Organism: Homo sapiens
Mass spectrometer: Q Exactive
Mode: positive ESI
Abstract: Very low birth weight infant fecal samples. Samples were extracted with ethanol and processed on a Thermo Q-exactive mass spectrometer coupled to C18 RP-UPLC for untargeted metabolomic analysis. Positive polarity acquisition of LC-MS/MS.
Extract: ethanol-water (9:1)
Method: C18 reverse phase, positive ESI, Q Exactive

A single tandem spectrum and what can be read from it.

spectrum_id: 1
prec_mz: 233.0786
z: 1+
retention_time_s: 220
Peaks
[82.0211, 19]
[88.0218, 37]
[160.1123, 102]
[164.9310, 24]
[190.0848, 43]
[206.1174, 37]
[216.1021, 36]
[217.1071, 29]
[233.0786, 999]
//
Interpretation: The ion is C11H14NaO4+. Another ion of the same compound would help confirm this.
